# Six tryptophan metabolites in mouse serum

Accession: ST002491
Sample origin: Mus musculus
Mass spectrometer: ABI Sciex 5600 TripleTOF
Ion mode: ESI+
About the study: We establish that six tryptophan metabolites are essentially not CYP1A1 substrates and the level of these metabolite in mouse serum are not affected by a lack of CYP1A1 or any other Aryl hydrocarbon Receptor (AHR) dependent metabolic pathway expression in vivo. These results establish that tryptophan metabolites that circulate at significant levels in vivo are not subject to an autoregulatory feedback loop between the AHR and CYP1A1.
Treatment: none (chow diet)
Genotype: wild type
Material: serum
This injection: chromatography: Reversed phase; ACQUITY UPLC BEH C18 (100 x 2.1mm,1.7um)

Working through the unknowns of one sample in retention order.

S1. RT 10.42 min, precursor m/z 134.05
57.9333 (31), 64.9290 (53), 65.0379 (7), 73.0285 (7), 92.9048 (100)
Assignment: Reads as inorganic or metal-containing ion. A better scan would help confirm this. Confidence 0.78.

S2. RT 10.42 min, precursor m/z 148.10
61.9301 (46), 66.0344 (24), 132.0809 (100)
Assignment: Reads as inorganic or metal-containing ion. A better scan would help confirm this. Confidence 0.78.

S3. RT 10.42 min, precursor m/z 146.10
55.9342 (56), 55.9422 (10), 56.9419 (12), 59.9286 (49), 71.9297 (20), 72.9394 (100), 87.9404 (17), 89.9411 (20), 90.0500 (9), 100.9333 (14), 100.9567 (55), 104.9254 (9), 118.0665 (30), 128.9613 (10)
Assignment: Reads as inorganic or metal-containing ion. Confidence 0.80.

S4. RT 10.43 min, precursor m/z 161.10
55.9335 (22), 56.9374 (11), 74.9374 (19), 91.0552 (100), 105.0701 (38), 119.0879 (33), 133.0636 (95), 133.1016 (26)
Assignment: Reads as inorganic or metal-containing ion. A better scan would help confirm this. Confidence 0.78.

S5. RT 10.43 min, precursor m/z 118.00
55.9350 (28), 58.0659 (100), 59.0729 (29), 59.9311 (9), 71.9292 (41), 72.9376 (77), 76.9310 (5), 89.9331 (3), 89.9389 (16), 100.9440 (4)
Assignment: Reads as inorganic or metal-containing ion. Confidence 0.80.

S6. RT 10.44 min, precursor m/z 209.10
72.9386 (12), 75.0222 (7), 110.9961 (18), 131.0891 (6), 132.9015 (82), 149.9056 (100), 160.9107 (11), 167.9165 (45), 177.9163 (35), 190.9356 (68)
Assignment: Reads as inorganic or metal-containing ion. Confidence 0.80.

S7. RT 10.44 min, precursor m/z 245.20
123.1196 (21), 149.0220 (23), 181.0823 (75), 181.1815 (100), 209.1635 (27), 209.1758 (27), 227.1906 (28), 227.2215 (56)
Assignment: Reads as inorganic or metal-containing ion. A better scan would help confirm this. Confidence 0.78.

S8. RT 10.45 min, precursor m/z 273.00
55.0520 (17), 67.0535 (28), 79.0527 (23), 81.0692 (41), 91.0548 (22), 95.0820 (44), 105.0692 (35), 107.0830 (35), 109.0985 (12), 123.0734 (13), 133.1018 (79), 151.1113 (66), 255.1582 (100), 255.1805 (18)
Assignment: Reads as inorganic or metal-containing ion. A better scan would help confirm this. Confidence 0.78.

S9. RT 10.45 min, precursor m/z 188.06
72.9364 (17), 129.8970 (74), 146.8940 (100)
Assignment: Reads as inorganic or metal-containing ion. Confidence 0.80.

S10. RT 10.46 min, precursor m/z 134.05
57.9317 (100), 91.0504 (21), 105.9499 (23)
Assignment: Reads as inorganic or metal-containing ion. A better scan would help confirm this. Confidence 0.78.

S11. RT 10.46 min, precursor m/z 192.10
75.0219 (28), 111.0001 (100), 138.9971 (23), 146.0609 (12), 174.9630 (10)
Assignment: Reads as inorganic or metal-containing ion. A better scan would help confirm this. Confidence 0.78.

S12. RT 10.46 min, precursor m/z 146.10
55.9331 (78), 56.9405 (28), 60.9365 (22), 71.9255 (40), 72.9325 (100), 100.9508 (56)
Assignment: Reads as inorganic or metal-containing ion. A better scan would help confirm this. Confidence 0.78.

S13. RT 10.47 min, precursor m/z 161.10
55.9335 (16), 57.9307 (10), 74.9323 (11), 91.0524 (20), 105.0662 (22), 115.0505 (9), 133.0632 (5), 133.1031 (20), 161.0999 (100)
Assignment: Reads as inorganic or metal-containing ion. A better scan would help confirm this. Confidence 0.78.

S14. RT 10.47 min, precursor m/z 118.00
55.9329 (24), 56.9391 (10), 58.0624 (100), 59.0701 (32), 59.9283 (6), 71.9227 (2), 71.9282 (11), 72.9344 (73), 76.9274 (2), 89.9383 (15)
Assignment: Reads as inorganic or metal-containing ion. Confidence 0.80.

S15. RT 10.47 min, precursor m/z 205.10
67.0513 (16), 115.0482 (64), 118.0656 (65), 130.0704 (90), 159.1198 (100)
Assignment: No annotation.

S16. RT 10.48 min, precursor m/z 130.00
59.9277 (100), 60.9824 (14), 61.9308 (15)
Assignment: Reads as inorganic or metal-containing ion. A better scan would help confirm this. Confidence 0.78.

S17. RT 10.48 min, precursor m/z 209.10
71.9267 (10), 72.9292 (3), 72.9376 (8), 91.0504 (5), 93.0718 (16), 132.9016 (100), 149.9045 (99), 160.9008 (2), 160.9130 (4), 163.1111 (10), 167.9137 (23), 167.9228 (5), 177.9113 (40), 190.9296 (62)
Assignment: Reads as inorganic or metal-containing ion. Confidence 0.80.

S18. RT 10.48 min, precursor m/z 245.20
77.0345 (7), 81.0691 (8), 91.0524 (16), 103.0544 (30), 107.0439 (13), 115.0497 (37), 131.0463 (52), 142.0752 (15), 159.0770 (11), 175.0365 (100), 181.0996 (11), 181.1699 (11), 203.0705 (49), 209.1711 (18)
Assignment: Reads as inorganic or metal-containing ion. A better scan would help confirm this. Confidence 0.78.

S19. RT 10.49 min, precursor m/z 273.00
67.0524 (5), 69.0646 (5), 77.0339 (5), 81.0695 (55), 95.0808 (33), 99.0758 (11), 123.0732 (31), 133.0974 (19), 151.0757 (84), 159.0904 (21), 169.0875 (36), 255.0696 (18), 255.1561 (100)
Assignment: Unknown.

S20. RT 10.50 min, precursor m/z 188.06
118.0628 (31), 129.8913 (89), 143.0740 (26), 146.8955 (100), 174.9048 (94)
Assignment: Reads as inorganic or metal-containing ion. Confidence 0.80.

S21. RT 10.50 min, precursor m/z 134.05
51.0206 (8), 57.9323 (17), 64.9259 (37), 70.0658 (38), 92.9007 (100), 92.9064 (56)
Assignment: Reads as inorganic or metal-containing ion. A better scan would help confirm this. Confidence 0.78.

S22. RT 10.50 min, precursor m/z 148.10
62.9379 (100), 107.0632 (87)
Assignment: Reads as inorganic or metal-containing ion. A better scan would help confirm this. Confidence 0.78.

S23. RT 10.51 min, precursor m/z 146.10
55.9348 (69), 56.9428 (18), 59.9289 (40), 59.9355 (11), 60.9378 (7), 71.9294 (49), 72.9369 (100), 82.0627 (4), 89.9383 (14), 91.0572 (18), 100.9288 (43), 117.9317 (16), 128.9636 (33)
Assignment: Reads as inorganic or metal-containing ion. Confidence 0.80.

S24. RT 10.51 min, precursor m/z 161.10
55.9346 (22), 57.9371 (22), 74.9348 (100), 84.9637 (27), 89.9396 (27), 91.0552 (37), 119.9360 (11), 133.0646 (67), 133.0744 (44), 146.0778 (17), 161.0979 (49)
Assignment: Reads as inorganic or metal-containing ion. A better scan would help confirm this. Confidence 0.78.

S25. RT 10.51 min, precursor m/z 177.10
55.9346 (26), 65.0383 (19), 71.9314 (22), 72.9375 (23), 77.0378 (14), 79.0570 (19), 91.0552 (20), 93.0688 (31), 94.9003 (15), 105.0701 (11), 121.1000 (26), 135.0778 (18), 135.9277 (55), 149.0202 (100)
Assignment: Fragments with one fitting formula: 65.0383 C5H5+.

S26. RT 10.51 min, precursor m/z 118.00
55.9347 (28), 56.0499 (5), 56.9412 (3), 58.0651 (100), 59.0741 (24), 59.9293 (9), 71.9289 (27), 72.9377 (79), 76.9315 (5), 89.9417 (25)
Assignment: Reads as inorganic or metal-containing ion. Confidence 0.80.

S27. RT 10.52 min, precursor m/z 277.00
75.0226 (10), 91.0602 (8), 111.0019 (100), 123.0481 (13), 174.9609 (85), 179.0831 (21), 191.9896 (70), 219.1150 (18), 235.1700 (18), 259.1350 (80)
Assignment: Reads as inorganic or metal-containing ion. A better scan would help confirm this. Confidence 0.78.

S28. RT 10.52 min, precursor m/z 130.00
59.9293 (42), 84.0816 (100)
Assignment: Reads as inorganic or metal-containing ion. A better scan would help confirm this. Confidence 0.78.

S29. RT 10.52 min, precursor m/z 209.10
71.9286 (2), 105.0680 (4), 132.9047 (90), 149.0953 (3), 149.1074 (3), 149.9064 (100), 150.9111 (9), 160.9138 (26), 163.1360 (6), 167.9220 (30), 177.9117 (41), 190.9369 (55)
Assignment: Reads as inorganic or metal-containing ion. Confidence 0.80.
